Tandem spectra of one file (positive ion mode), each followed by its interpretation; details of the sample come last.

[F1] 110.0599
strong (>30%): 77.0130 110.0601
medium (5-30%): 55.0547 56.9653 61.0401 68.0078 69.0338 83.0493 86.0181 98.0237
Best ion formula, uncertain: C6H8NO+. Observed at 1.0 min.

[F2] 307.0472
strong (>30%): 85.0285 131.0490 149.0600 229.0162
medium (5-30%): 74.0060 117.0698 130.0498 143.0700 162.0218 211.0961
Ranked ion formulas (unconfirmed): C13H12N2O5P+ 0.75; C14H12ClN2O4+ 0.12; C10H12N4NaO4S+ 0.12. Top candidate: [M+H]+ of C13H11N2O5P. Under C13H12N2O5P+: fragments: 149.0600 C9H9O2+, 131.0490 C9H7O+, 117.0698 C9H9+, 85.0285 C4H5O2+. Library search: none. Observed at 1.1 min.

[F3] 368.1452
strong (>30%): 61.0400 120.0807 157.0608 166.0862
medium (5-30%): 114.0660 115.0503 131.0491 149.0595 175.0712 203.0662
[M+H]+ of C16H21N3O7; a weak lead is Asp-Ser-Phe, NC(CC(=O)O)C(=O)NC(CO)C(=O)NC(Cc1ccccc1)C(=O)O or something close to it. Confidence 0.51. Observed at 1.0 min.
Annotated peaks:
114.0660 C4H8N3O+
115.0503 C4H7N2O2+
120.0807 C8H10N+
131.0491 C9H7O+
149.0595 C9H9O2+
157.0608 C6H9N2O3+
166.0862 C9H12NO2+
175.0712 C6H11N2O4+
203.0662 C7H11N2O5+
Possible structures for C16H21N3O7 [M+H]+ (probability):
Asp-Ser-Phe, NC(CC(=O)O)C(=O)NC(CO)C(=O)NC(Cc1ccccc1)C(=O)O 6%
Ser-Asp-Phe, NC(CO)C(=O)NC(CC(=O)O)C(=O)NC(Cc1ccccc1)C(=O)O 5%
none of these 89%

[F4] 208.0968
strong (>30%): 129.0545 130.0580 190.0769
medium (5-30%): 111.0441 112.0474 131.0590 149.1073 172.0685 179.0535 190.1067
Best ion formula, uncertain: C11H14NO3+. A better scan would help confirm this. Some main peaks are unassigned, so the spectrum may be mixed. Observed at 1.0 min.

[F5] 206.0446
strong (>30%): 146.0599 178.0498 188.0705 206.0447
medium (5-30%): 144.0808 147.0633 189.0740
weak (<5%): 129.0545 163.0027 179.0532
[M+H]+ of C10H7NO4, probably xanthurenic acid, O=C(O)c1cc(O)c2cccc(O)c2n1. Class: Quinolines and derivatives. Confidence 0.75. Observed at 1.0 min.
Annotated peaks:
178.0498 C9H8NO3+ loss of CO
206.0447 precursor
Possible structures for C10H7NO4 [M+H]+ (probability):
xanthurenic acid, O=C(O)c1cc(O)c2cccc(O)c2n1 75%
none of these 25%

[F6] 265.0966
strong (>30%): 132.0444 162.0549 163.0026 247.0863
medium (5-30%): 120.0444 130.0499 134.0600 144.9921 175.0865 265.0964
Ion C16H13N2O2+, likely [M+H]+ of C16H12N2O2; structure open. Confidence 0.80. Observed at 1.1 min.
Annotated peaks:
120.0444 C7H6NO+
132.0444 C8H6NO+
134.0600 C8H8NO+
162.0549 C9H8NO2+
247.0863 C16H11N2O+ loss of H2O
265.0964 precursor
Possible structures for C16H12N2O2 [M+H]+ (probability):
2-(3-oxo-1,2-dihydroindol-2-yl)-1,2-dihydroindol-3-one, O=C1c2ccccc2NC1C1Nc2ccccc2C1=O 29%
3-(2-oxo-1,3-dihydroindol-3-yl)-1,3-dihydroindol-2-one, O=C1Nc2ccccc2C1C1C(=O)Nc2ccccc21 5%
1-(3-oxo-1,2-dihydroindol-2-yl)-2H-indol-3-one, O=C1CN(C2Nc3ccccc3C2=O)c2ccccc21 4%
none of these 62%

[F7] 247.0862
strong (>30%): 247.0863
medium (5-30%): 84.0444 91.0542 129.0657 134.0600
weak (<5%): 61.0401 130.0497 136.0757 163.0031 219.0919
Best ion formula, uncertain: C16H11N2O+. This ion alone may not settle the call. Observed at 1.1 min.

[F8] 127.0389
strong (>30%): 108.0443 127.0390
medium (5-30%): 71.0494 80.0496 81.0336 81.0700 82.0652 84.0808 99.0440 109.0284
Neutral losses: H2O to 109.0284, CO to 99.0440, CH2O2 to 81.0336. Low-mass fragments fit 109.0284 C6H5O2+, 99.0440 C5H7O2+, 81.0336 C5H5O+, 71.0494 C4H7O+. Formula: undetermined. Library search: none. Observed at 1.1 min.

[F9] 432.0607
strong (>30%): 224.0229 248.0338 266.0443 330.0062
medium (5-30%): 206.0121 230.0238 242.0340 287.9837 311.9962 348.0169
Ranked ion formulas (unconfirmed): C18H20Cl2NO7+ 0.46. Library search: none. Observed at 1.1 min.

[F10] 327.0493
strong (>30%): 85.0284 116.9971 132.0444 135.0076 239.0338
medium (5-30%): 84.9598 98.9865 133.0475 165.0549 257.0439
Probably not a sample metabolite as such: calcium adduct ion, CaC11H15N2O7+. Confidence 0.55. Observed at 1.0 min.

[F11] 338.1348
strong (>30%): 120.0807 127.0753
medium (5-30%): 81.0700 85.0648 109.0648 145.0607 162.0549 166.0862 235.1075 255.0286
[M+H]+ of C15H19N3O6; a weak lead is Asp-Gly-Phe, NC(CC(=O)O)C(=O)NCC(=O)NC(Cc1ccccc1)C(=O)O or something close to it. Confidence 0.51. Observed at 1.0 min.
Annotated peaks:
81.0700 C6H9+
85.0648 C5H9O+
109.0648 C7H9O+
120.0807 C8H10N+
127.0753 C7H11O2+
145.0607 C5H9N2O3+
162.0549 C9H8NO2+
166.0862 C9H12NO2+
235.1075 C12H15N2O3+
Possible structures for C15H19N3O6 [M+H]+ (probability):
Asp-Gly-Phe, NC(CC(=O)O)C(=O)NCC(=O)NC(Cc1ccccc1)C(=O)O 22%
none of these 78%

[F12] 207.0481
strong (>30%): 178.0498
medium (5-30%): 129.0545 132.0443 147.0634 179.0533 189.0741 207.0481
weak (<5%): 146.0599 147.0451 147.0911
[M+H]+ of C10H7NO4, probably xanthurenic acid, O=C(O)c1cc(O)c2cccc(O)c2n1. Class: Quinolines and derivatives. The selected precursor is its M+1 isotope peak. Confidence 0.70. Observed at 1.0 min.

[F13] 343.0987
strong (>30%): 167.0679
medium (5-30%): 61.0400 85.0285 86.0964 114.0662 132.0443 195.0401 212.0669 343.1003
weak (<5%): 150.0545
Neutral losses: C6H8O6 to 167.0679. Low-mass fragments fit 114.0662 C4H8N3O+, 86.0964 C5H12N+, 85.0285 C4H5O2+. Commonly read as 86.0964 (leucine or isoleucine immonium), though other structures fit. Formula: undetermined. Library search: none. Observed at 1.0 min.

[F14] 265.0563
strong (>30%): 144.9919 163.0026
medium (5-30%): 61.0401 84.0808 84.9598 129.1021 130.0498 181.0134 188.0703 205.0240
Low-mass fragments fit 129.1021 C6H13N2O+. Formula: undetermined. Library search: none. Observed at 1.0 min.

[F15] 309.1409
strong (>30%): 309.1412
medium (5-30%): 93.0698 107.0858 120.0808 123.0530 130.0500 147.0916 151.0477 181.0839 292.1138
Ion C13H22N2NaO5+, likely [M+Na]+ of C13H22N2O5; structure open. Confidence 0.73. Observed at 1.0 min.
Annotated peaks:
93.0698 C7H9+
107.0858 C8H11+
120.0808 C8H10N+
123.0530 C4H8N2NaO+
130.0500 C5H8NO3+
147.0916 C9H11N2+
151.0477 C5H8N2NaO2+
181.0839 C8H14NaO3+
309.1412 precursor

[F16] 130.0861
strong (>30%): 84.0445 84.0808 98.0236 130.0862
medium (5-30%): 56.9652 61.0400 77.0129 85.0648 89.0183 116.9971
Ion C6H12NO2+, likely [M+H]+ of C6H11NO2; structure open. Confidence 0.80. Observed at 1.0 min.
Annotated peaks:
84.0445 C4H6NO+ loss of C2H6O
84.0808 C5H10N+ loss of CH2O2
85.0648 C5H9O+ loss of CH3NO
130.0862 precursor

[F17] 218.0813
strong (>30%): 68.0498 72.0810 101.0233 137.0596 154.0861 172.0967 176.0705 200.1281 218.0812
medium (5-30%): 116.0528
Best ion formula, uncertain: C12H12NO3+. A better scan would help confirm this. Confidence 0.85. Observed at 1.0 min.
Annotated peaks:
68.0498 C4H6N+
101.0233 C4H5O3+
137.0596 C8H9O2+ loss of C4H3NO
176.0705 C10H10NO2+ loss of C2H2O
218.0812 precursor

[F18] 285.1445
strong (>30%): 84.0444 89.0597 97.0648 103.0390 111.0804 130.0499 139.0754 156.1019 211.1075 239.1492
Best ion formula, uncertain: C13H21N2O5+. Confidence 0.56. Observed at 0.9 min.
Annotated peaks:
84.0444 C4H6NO+
89.0597 C4H9O2+
97.0648 C6H9O+
103.0390 C4H7O3+
111.0804 C7H11O+
130.0499 C5H8NO3+
139.0754 C8H11O2+
156.1019 C8H14NO2+
211.1075 C10H15N2O3+ loss of C3H6O2

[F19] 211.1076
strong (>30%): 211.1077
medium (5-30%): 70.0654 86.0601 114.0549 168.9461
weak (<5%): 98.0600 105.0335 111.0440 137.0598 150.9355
[M+H]+ of C10H14N2O3; a weak lead is Cyclic-Pro-hyp, O=C1C2CC(O)CN2C(=O)C2CCCN12 or something close to it. Class: Carboxylic acids and derivatives. Confidence 0.60. Observed at 1.1 min.
Annotated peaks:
70.0654 C4H8N+
86.0601 C4H8NO+
98.0600 C5H8NO+
105.0335 C7H5O+
111.0440 C6H7O2+
114.0549 C5H8NO2+ loss of C5H7NO
137.0598 C8H9O2+ loss of C2H6N2O
211.1077 precursor
Possible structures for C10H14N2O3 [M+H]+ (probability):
Cyclic-Pro-hyp, O=C1C2CC(O)CN2C(=O)C2CCCN12 60%
none of these 40%

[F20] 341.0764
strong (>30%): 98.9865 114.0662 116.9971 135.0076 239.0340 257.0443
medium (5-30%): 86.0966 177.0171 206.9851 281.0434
Low-mass fragments fit 114.0662 C4H8N3O+, 86.0966 C5H12N+. Formula: undetermined. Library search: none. Observed at 1.0 min.

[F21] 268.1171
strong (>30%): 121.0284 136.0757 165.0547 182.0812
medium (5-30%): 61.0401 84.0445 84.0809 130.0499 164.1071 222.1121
[M+H]+ of C13H17NO5; a weak lead is O=C(CCCO)NC(Cc1ccc(O)cc1)C(=O)O or something close to it. Class: Carboxylic acids and derivatives. Confidence 0.51. Observed at 1.1 min.
Annotated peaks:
84.0445 C4H6NO+
84.0809 C5H10N+
121.0284 C7H5O2+
130.0499 C5H8NO3+
136.0757 C8H10NO+
164.1071 C10H14NO+
165.0547 C9H9O3+
182.0812 C9H12NO3+ loss of C4H6O2
222.1121 C12H16NO3+ loss of CH2O2

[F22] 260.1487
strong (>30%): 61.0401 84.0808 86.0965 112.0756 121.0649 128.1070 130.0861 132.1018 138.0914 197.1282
Ion C12H22NO5+, likely [M+H]+ of C12H21NO5; structure open. Class: Carboxylic acids and derivatives. Confidence 0.76. Observed at 1.1 min.
Annotated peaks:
84.0808 C5H10N+
86.0965 C5H12N+
112.0756 C6H10NO+
121.0649 C8H9O+
128.1070 C7H14NO+
130.0861 C6H12NO2+
132.1018 C6H14NO2+
138.0914 C8H12NO+

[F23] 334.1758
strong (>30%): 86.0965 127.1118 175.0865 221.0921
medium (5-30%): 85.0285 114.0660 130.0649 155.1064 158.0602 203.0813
Probably not a sample metabolite as such: calcium adduct ion, CaC11H31N2O5Na+. Confidence 0.54. Observed at 1.0 min.

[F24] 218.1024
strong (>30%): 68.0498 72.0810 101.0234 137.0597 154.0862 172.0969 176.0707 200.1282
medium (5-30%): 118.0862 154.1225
Tentatively 2-(3-carboxypropanoylamino)-3-methylbutanoic acid, CC(C)C(NC(=O)CCC(=O)O)C(=O)O (C9H15NO5, [M+H]+). Class: Carboxylic acids and derivatives. Confidence 0.67. Observed at 1.0 min.
Annotated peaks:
68.0498 C4H6N+
72.0810 C4H10N+
101.0234 C4H5O3+
118.0862 C5H12NO2+
137.0597 C8H9O2+ loss of CH7NO3
154.0862 C8H12NO2+ loss of CH2O2 + H2O
172.0969 C8H14NO3+ loss of CH2O2
Possible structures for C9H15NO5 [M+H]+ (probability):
2-(3-carboxypropanoylamino)-3-methylbutanoic acid, CC(C)C(NC(=O)CCC(=O)O)C(=O)O 67%
N-(3-carboxypropanoyl)-norvaline, CCCC(NC(=O)CCC(=O)O)C(=O)O 4%
none of these 29%

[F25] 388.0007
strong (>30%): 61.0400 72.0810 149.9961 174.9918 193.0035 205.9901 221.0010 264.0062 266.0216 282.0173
Probably not a sample metabolite as such: iron adduct ion, FeC18H10N3O4+. Confidence 0.78. Observed at 1.1 min.

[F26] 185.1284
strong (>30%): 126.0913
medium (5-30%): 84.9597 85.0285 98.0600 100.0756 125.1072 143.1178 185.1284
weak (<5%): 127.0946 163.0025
[M+H]+ of C9H16N2O2; a weak lead is N-[3-(2-oxopyrrolidin-1-yl)propyl]acetamide, CC(=O)NCCCN1CCCC1=O or something close to it. Confidence 0.51. Observed at 1.1 min.
Annotated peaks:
85.0285 C4H5O2+
98.0600 C5H8NO+ loss of C4H9NO
100.0756 C5H10NO+ loss of C4H7NO
125.1072 C7H13N2+ loss of C2H4O2
126.0913 C7H12NO+ loss of C2H5NO
143.1178 C7H15N2O+ loss of C2H2O
185.1284 precursor
Possible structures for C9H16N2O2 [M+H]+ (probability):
N-[3-(2-oxopyrrolidin-1-yl)propyl]acetamide, CC(=O)NCCCN1CCCC1=O 48%
none of these 52%

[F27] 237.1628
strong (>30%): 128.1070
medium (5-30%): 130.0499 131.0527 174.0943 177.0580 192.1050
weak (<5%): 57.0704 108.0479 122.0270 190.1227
Neutral losses: C2H7N to 192.1050. Ranked ion formulas (unconfirmed): C10H25N2O2S+ 0.18. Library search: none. Observed at 0.9 min.

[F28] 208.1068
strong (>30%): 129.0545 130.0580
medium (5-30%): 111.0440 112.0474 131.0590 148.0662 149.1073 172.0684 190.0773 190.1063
Low-mass fragments fit 149.1073 C9H13N2+, 129.0545 C6H9O3+, 111.0440 C6H7O2+. Formula: undetermined. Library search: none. Observed at 0.9 min.

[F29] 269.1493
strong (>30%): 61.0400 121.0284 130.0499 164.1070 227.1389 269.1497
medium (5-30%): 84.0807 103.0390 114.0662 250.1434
Ion C13H21N2O4+, likely [M+H]+ of C13H20N2O4; structure open. Class: Carboxylic acids and derivatives. Confidence 0.88. Observed at 1.0 min.
Annotated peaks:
84.0807 C5H10N+
103.0390 C4H7O3+
121.0284 C7H5O2+
130.0499 C5H8NO3+
164.1070 C10H14NO+
227.1389 C11H19N2O3+ loss of C2H2O
269.1497 precursor

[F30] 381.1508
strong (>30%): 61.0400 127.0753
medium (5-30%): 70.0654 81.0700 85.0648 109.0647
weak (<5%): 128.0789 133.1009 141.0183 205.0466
Low-mass fragments fit 127.0753 C7H11O2+, 109.0647 C7H9O+, 85.0648 C5H9O+, 81.0700 C6H9+, 70.0654 C4H8N+. Ranked ion formulas (unconfirmed): C14H25N2O10+ 0.43. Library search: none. Observed at 1.0 min.

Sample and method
Species: Homo sapiens
Instrument: Q Exactive
Sample: clinical group: type 1 diabetes, overweight; method: C18 RP-UHPLC, positive mode, Q Exactive; material: urine
Study: IIN - Seed Urine Data
MassIVE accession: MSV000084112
